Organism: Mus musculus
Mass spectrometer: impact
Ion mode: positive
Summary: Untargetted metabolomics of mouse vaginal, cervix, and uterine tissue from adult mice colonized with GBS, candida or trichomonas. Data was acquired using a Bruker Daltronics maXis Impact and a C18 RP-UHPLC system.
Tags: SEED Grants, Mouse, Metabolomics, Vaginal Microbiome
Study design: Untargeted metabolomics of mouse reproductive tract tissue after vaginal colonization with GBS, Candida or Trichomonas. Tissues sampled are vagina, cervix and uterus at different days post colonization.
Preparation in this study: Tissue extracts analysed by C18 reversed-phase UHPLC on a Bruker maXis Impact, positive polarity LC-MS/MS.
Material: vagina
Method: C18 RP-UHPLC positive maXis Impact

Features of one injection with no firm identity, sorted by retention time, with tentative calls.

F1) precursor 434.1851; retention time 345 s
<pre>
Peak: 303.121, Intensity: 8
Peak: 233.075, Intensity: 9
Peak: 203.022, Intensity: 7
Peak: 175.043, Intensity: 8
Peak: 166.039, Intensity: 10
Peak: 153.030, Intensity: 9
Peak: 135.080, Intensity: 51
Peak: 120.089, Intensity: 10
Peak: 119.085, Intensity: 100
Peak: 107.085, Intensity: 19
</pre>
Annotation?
Low-mass fragments fit 119.085 C9H11+, 107.085 C8H11+.

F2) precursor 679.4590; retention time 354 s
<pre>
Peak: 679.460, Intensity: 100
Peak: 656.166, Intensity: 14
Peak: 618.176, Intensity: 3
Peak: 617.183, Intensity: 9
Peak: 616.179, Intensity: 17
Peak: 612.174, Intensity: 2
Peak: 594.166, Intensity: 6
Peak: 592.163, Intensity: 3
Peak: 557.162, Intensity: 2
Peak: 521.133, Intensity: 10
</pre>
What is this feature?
Composition C33H68NaO12+; not identified further. Another ion of the same compound would help confirm this.

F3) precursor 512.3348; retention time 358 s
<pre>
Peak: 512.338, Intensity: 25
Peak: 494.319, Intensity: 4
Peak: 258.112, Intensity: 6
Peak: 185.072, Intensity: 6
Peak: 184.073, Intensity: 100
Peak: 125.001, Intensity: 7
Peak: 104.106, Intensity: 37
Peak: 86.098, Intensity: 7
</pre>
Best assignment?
Tentatively the lipid LPC 16:0;O (C24H50NO8P, [M+H]+). (p = 0.99).
Peak formulas, by exact mass: m/z 512.338 precursor; m/z 494.319 C24H49NO7P+ (loss of H2O); m/z 184.073 C5H15NO4P+; m/z 104.106 C5H14NO+

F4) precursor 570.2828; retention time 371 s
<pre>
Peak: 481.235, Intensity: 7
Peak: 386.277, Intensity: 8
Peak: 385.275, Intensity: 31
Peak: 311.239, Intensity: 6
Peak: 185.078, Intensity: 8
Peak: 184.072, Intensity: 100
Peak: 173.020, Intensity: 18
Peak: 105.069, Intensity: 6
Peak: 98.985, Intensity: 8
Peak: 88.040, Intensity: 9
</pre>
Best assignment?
Probably LPS 22:6, C28H44NO9P, as [M+H]+. (p = 0.82).
Peak formulas, by exact mass: m/z 481.235 C25H38O7P+ (loss of C3H7NO2); m/z 385.275 C25H37O3+; m/z 184.072 C5H15NO4P+; m/z 173.020 C3H10O6P+; m/z 105.069 C8H9+; m/z 98.985 H4O4P+; m/z 88.040 C3H6NO2+

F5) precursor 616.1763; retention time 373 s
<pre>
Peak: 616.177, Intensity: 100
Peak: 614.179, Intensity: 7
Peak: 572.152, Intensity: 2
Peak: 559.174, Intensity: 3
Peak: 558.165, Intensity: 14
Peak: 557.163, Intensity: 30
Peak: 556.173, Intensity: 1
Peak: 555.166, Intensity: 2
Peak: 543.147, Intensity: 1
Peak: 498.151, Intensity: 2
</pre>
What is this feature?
Formula candidates: C19H40NO17P2+ (83% of fragment height).

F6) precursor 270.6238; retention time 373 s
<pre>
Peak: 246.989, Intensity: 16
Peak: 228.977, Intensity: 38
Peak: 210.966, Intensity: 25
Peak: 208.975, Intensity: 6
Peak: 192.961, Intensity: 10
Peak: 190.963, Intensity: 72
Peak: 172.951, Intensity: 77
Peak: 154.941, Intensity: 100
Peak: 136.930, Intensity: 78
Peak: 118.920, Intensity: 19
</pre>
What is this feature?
Likely inorganic or metal-containing ion. (p = 0.80)

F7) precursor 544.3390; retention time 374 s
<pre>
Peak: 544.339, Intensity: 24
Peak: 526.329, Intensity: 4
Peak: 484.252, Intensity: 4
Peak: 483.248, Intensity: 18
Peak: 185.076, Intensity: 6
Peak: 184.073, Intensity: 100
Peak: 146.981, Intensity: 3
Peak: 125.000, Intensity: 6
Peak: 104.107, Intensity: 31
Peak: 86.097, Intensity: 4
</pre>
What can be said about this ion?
Probably LPC 20:4, C28H50NO7P, as [M+H]+. (p = 0.88).
Peak formulas, by exact mass: m/z 544.339 precursor; m/z 526.329 C28H49NO6P+ (loss of H2O); m/z 184.073 C5H15NO4P+; m/z 125.000 C2H6O4P+; m/z 104.107 C5H14NO+; m/z 86.097 C5H12N+

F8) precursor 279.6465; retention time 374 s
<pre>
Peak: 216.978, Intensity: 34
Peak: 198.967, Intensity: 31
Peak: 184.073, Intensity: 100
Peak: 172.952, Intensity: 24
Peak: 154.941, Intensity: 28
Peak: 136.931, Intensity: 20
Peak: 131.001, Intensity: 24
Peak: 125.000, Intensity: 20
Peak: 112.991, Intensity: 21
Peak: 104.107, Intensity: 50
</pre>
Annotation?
Unassigned.

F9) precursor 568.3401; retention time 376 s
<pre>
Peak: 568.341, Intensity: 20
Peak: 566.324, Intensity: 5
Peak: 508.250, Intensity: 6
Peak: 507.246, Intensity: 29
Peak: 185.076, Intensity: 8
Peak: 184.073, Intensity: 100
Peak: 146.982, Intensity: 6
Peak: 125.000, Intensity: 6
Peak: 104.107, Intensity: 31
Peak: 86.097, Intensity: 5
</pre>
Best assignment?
Probably LPC 22:6, C30H50NO7P, as [M+H]+. (p = 0.85).
Peak formulas, by exact mass: m/z 568.341 precursor; m/z 184.073 C5H15NO4P+; m/z 125.000 C2H6O4P+; m/z 104.107 C5H14NO+; m/z 86.097 C5H12N+

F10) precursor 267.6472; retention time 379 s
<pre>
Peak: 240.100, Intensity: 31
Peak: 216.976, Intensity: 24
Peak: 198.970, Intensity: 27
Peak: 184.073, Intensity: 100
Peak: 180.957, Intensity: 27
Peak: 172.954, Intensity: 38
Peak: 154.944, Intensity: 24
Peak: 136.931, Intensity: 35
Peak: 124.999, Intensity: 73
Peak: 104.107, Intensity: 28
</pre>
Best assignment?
Likely inorganic or metal-containing ion. A better scan would help confirm this. (p = 0.75)

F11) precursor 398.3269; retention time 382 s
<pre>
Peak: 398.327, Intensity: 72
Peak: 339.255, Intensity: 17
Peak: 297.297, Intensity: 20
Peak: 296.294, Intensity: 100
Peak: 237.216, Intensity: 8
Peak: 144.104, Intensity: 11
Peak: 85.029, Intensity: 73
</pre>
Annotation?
Composition C23H44NO4+; not identified further. A better scan would help confirm this. (p = 0.94).
Peak formulas, by exact mass: m/z 398.327 precursor; m/z 339.255 C20H35O4+ (loss of C3H9N); m/z 296.294 C19H38NO+; m/z 85.029 C4H5O2+

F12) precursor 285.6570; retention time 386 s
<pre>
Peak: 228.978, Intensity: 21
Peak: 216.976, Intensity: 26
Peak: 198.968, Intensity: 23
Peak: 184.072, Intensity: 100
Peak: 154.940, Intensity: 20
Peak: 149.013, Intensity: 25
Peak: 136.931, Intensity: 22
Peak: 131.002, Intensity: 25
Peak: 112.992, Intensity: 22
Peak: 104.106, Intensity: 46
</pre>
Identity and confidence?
Likely inorganic or metal-containing ion. A better scan would help confirm this. (p = 0.78)

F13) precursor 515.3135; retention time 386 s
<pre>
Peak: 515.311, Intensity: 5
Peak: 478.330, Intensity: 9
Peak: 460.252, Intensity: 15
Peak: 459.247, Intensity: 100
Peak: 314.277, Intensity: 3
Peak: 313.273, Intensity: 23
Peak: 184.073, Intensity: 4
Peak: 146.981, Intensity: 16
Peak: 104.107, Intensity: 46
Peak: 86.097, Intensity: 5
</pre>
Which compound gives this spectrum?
Low-mass fragments fit 104.107 C5H14NO+, 86.097 C5H12N+. Often a marker: 104.107 (choline); isomers are possible.

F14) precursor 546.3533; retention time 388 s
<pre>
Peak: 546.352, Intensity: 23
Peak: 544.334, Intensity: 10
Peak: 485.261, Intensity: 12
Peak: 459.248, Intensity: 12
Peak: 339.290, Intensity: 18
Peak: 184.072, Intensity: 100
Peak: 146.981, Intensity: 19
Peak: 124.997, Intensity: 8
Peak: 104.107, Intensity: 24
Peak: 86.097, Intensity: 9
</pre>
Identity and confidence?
Probably LPC 20:3, C28H52NO7P, as [M+H]+. (p = 0.71).
Peak formulas, by exact mass: m/z 546.352 precursor; m/z 459.248 C23H40O7P+ (loss of C5H13N); m/z 339.290 C21H39O3+; m/z 184.072 C5H15NO4P+; m/z 104.107 C5H14NO+; m/z 86.097 C5H12N+

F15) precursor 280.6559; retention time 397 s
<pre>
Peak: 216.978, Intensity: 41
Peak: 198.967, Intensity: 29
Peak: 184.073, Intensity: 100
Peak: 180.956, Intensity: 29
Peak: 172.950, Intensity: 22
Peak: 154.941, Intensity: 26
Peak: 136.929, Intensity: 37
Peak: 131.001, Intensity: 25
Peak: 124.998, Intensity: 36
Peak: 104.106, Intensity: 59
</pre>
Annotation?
Likely inorganic or metal-containing ion. A better scan would help confirm this. (p = 0.62)

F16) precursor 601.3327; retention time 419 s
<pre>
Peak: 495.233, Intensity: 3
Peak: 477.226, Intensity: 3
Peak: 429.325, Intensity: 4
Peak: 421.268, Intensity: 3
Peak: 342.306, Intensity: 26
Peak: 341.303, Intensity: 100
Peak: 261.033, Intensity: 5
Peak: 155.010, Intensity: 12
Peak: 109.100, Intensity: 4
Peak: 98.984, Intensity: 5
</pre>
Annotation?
Probably LPI 18:0, C27H53O12P, as [M+H]+. (p = 0.77).
Peak formulas, by exact mass: m/z 341.303 C21H41O3+; m/z 155.010 C3H8O5P+; m/z 98.984 H4O4P+

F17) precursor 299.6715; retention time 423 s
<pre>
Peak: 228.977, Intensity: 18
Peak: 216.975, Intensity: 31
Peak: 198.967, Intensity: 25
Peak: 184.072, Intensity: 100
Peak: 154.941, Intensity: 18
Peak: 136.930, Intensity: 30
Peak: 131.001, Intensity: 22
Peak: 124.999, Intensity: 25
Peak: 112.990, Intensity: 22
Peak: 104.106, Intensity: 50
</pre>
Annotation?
Unassigned.

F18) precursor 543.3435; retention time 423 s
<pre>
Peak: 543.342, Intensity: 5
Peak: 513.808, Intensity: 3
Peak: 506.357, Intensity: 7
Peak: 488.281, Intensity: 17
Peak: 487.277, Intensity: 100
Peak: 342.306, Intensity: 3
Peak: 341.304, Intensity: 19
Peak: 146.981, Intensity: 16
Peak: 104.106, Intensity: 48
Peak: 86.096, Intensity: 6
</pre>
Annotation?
Ion formula probably C24H52N2O9P+. Another ion of the same compound would help confirm this. (p = 0.54).
Peak formulas, by exact mass: m/z 543.342 precursor; m/z 487.277 C20H44N2O9P+ (loss of C4H8); m/z 341.304 C21H41O3+; m/z 104.106 C5H14NO+; m/z 86.096 C5H12N+

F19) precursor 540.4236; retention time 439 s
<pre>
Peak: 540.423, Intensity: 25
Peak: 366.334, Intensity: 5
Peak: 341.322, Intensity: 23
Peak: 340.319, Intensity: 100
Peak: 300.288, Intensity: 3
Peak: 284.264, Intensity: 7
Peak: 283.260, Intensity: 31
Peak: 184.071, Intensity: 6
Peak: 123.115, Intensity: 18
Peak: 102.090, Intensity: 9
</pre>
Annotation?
Likely formula C31H57NO6 ([M+H]+, ion C31H58NO6+). (p = 0.81).
Chance of each structure for C31H57NO6 [M+H]+: CCCCCCCCCCCCCCCC(=O)OCCN1C(C)(C)CC(OC(=O)CCC(=O)O)CC1(C)C (in silico) (23%); other (77%)
Peak formulas, by exact mass: m/z 540.423 precursor; m/z 366.334 C23H44NO2+; m/z 340.319 C21H42NO2+; m/z 283.260 C18H35O2+; m/z 123.115 C9H15+; m/z 102.090 C5H12NO+

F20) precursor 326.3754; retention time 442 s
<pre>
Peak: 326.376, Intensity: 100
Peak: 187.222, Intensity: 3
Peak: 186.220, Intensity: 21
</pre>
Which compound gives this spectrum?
Composition C22H48N+; not identified further. A better scan would help confirm this. (p = 0.95).
Peak formulas, by exact mass: m/z 326.376 precursor; m/z 186.220 C12H28N+

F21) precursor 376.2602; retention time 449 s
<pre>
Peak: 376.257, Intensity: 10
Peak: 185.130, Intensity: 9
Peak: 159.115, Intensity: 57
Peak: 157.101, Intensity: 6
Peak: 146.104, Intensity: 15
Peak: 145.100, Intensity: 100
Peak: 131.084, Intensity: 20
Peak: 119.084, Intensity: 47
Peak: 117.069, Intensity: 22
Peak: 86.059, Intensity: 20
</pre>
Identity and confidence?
Likely formula C26H33NO ([M+H]+, ion C26H34NO+). (p = 0.88).
Peak formulas, by exact mass: m/z 159.115 C12H15+; m/z 157.101 C12H13+; m/z 145.100 C11H13+; m/z 131.084 C10H11+; m/z 119.084 C9H11+; m/z 117.069 C9H9+; m/z 86.059 C4H8NO+

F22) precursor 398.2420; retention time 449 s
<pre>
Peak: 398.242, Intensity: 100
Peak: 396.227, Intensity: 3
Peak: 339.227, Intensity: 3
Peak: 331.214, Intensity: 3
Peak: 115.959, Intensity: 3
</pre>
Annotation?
Composition C26H33NNaO+; not identified further. Another ion of the same compound would help confirm this.

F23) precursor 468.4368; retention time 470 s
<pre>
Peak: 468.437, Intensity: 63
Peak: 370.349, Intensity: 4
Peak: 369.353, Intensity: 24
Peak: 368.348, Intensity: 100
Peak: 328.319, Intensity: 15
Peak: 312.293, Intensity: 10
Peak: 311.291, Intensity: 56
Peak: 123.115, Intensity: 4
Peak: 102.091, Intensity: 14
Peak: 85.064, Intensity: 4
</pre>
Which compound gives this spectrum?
[M+H]+ of C29H57NO3; a weak lead is CCCCCCCCCCCCCCCCCC(=O)OCCN1C(C)(C)CC(O)CC1(C)C or something close to it. (p = 0.63).
Chance of each structure for C29H57NO3 [M+H]+: CCCCCCCCCCCCCCCCCC(=O)OCCN1C(C)(C)CC(O)CC1(C)C (63%); other (37%)
Peak formulas, by exact mass: m/z 468.437 precursor; m/z 368.348 C23H46NO2+; m/z 328.319 C20H42NO2+; m/z 311.291 C20H39O2+; m/z 102.091 C5H12NO+

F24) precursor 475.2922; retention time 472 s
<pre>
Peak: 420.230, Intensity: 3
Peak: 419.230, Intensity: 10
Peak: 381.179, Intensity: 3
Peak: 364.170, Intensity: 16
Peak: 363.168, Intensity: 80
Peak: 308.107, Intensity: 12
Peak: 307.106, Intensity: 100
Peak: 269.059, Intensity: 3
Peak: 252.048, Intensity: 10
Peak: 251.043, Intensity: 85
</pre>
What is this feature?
Tentatively bis(2,4-ditert-butylphenyl) hydrogen phosphate, CC(C)(C)c1ccc(OP(=O)(O)Oc2ccc(C(C)(C)C)cc2C(C)(C)C)c(C(C)(C)C)c1 (C28H43O4P, [M+H]+). A better scan would help confirm this. (p = 0.57).
Chance of each structure for C28H43O4P [M+H]+: bis(2,4-ditert-butylphenyl) hydrogen phosphate, CC(C)(C)c1ccc(OP(=O)(O)Oc2ccc(C(C)(C)C)cc2C(C)(C)C)c(C(C)(C)C)c1 (57%); other (43%)
Peak formulas, by exact mass: m/z 419.230 C24H36O4P+ (loss of C4H8); m/z 363.168 C20H28O4P+; m/z 307.106 C16H20O4P+

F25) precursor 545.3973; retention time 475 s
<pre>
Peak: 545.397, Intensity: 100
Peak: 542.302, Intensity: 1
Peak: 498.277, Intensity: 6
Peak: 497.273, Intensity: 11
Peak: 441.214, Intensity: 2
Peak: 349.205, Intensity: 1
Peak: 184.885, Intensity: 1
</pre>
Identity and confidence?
Ion formula probably C28H58NaO8+. Another ion of the same compound would help confirm this.

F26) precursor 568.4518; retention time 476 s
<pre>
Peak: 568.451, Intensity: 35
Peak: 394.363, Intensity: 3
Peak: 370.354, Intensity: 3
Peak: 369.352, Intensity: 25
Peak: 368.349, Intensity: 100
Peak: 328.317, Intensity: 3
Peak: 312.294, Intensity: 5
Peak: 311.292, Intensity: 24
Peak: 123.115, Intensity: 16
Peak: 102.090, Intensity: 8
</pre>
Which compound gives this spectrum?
Likely formula C33H61NO6 ([M+H]+, ion C33H62NO6+). (p = 0.85).
Chance of each structure for C33H61NO6 [M+H]+: CCCCCCCCCCCCCCCCCC(=O)OCCN1C(C)(C)CC(OC(=O)CCC(=O)O)CC1(C)C (in silico) (21%); other (79%)
Peak formulas, by exact mass: m/z 568.451 precursor; m/z 368.349 C23H46NO2+; m/z 311.292 C20H39O2+; m/z 123.115 C9H15+; m/z 102.090 C5H12NO+

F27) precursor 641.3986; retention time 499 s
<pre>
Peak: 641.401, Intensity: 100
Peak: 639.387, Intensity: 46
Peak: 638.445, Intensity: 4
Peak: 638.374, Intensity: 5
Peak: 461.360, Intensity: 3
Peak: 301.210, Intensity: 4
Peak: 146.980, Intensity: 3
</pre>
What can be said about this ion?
Ion formula probably C36H58NaO8+. A better scan would help confirm this.

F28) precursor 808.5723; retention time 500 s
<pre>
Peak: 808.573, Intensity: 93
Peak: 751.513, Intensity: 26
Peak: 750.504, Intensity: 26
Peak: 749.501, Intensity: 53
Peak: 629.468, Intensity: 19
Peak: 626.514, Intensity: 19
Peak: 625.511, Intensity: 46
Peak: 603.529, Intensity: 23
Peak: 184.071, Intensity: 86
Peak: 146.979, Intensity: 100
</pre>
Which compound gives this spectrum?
Precursor loses C3H9N to 749.501.

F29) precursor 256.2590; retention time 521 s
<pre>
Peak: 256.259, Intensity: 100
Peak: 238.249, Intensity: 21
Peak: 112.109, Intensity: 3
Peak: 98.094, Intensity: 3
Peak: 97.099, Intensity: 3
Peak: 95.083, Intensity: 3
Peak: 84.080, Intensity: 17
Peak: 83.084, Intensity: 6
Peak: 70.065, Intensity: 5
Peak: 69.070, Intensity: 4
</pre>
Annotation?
Precursor loses H2O to 238.249.

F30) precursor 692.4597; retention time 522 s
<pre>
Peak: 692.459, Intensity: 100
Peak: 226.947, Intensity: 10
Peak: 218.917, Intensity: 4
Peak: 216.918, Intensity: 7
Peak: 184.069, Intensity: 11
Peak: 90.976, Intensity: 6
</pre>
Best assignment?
Ion formula probably C39H67NO7P+. A better scan would help confirm this.

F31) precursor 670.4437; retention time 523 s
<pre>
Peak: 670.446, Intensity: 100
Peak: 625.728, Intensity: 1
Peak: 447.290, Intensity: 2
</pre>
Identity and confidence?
Ion formula probably C36H65NO8P+. A better scan would help confirm this. (p = 0.72)

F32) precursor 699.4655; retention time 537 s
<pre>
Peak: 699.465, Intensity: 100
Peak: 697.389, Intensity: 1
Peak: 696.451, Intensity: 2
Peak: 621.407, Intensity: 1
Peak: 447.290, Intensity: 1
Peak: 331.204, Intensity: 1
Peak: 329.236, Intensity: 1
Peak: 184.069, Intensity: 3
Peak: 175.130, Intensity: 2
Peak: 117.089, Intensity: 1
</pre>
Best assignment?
Ion formula probably C37H68N2O8P+. A better scan would help confirm this.

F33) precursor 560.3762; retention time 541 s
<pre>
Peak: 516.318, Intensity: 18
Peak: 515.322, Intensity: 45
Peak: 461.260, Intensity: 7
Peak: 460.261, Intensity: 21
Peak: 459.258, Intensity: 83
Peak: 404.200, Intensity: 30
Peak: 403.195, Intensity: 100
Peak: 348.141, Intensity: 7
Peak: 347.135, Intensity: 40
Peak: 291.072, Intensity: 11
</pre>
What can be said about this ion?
Formula candidates: C29H54NO9+ (78% of fragment height).

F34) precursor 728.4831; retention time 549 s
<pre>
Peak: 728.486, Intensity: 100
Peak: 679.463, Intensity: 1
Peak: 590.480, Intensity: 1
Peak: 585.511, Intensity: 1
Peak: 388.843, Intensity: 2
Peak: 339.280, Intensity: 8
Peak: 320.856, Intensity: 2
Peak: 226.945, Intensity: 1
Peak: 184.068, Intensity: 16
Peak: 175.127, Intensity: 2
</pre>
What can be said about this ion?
Ion formula probably C39H71NO9P+.
